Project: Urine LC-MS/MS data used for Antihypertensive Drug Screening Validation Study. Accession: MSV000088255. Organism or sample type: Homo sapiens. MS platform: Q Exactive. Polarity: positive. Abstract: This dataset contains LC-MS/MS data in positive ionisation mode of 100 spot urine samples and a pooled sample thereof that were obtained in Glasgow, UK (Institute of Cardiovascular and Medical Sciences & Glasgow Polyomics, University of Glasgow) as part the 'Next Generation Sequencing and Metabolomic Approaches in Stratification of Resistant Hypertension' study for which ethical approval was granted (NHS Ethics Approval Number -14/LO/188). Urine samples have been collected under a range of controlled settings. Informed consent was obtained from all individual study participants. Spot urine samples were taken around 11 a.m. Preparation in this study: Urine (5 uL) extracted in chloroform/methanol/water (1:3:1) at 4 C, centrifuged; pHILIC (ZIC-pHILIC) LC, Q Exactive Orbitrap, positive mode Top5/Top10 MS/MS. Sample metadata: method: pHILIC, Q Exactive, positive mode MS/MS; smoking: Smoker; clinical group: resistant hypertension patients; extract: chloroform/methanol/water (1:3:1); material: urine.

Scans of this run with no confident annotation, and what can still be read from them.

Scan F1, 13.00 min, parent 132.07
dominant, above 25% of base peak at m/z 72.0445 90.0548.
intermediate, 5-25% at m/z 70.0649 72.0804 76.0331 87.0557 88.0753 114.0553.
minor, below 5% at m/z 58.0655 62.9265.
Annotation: Fragments with one fitting formula: 72.0804 C4H10N+, 70.0649 C4H8N+.

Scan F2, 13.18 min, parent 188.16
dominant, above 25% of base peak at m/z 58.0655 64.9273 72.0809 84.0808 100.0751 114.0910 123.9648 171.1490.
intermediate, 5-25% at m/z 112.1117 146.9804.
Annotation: No confident match or formula.

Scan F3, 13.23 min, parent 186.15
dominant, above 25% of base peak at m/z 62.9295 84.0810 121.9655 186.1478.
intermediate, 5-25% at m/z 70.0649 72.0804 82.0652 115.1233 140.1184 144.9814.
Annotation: Fragments with one fitting formula: 84.0810 C5H10N+, 82.0652 C5H8N+, 72.0804 C4H10N+, 70.0649 C4H8N+. Possible markers: 84.0810 (lysine or pipecolate immonium).

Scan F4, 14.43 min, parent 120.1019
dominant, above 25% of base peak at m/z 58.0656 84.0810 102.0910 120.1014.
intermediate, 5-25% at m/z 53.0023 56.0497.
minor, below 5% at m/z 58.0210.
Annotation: Fragments with one fitting formula: 102.0910 C5H12NO+.

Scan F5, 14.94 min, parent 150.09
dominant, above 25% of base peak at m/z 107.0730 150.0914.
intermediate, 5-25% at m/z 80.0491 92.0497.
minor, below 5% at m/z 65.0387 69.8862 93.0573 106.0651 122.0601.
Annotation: Fragments with one fitting formula: 92.0497 C6H6N+, 80.0491 C5H6N+.

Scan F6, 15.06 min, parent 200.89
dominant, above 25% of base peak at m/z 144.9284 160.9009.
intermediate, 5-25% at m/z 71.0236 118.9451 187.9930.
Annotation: Likely inorganic or metal-containing ion.

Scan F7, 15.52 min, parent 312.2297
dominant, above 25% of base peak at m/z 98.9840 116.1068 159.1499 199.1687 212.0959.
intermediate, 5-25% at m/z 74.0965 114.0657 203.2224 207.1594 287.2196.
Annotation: Fragments with one fitting formula: 116.1068 C6H14NO+, 74.0965 C4H12N+.

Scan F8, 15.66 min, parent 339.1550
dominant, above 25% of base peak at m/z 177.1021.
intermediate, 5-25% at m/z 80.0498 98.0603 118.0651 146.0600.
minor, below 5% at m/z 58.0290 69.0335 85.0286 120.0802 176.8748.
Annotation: Fragments with one fitting formula: 118.0651 C8H8N+, 98.0603 C5H8NO+, 80.0498 C5H6N+.

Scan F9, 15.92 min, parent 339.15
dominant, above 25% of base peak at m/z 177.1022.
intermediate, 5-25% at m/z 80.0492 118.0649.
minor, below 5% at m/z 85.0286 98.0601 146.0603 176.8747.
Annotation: Fragments with one fitting formula: 118.0649 C8H8N+, 80.0492 C5H6N+.

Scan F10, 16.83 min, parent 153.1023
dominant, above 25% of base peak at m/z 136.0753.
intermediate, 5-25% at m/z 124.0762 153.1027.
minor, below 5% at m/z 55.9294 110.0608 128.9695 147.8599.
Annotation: Fragments with one fitting formula: 136.0753 C8H10NO+. Possible markers: 136.0753 (tyrosine immonium).

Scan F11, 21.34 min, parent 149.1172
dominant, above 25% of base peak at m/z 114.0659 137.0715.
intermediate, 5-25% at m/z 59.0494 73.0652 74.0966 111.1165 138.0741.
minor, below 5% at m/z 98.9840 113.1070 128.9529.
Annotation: Fragments with one fitting formula: 111.1165 C8H15+, 74.0966 C4H12N+, 73.0652 C4H9O+, 59.0494 C3H7O+.

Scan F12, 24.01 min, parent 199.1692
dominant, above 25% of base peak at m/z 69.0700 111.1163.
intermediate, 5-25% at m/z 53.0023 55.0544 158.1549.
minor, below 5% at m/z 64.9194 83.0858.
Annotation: Fragments with one fitting formula: 69.0700 C5H9+, 55.0544 C4H7+.
